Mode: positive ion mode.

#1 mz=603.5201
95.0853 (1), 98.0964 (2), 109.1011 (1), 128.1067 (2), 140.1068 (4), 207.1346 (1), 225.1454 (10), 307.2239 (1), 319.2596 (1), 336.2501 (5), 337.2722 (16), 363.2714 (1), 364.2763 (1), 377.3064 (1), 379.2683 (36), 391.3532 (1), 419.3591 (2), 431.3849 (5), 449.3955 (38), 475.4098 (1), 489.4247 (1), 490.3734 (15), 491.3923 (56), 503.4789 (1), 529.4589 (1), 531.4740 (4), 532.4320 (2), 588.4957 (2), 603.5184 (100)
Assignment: Likely inorganic or metal-containing ion. A better scan would help confirm this. Confidence 0.75. tR 1749 s.

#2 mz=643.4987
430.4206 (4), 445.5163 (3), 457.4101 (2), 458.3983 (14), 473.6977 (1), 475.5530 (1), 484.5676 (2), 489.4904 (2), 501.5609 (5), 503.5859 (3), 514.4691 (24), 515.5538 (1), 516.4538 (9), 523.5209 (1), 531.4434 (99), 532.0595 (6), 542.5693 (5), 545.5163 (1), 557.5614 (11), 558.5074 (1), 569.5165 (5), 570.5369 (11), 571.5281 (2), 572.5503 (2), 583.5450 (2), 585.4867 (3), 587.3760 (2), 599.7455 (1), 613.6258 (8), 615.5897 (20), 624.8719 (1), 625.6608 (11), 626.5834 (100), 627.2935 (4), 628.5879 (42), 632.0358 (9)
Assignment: Likely inorganic or metal-containing ion. Confidence 0.65. tR 1745 s.

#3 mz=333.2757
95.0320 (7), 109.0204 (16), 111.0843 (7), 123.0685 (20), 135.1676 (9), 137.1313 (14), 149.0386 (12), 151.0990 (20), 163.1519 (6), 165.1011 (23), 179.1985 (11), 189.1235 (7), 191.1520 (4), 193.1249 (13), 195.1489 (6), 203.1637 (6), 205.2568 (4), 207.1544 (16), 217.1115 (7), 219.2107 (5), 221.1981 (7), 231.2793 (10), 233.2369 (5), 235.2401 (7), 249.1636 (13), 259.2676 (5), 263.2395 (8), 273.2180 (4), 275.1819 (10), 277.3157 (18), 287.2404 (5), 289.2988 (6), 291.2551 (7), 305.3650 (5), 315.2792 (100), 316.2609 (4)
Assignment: Tentative composition C20H38NaO2+. Another ion of the same compound would help confirm this. Much of the strong signal is not assigned to this ion. tR 1754 s.

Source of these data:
Organism: Homo sapiens
MS platform: LTQ Orbitrap Velos
Treatment: mock infection
Time: 0 h
Method: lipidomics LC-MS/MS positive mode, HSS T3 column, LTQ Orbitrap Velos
Material: primary human airway epithelial cells
Study: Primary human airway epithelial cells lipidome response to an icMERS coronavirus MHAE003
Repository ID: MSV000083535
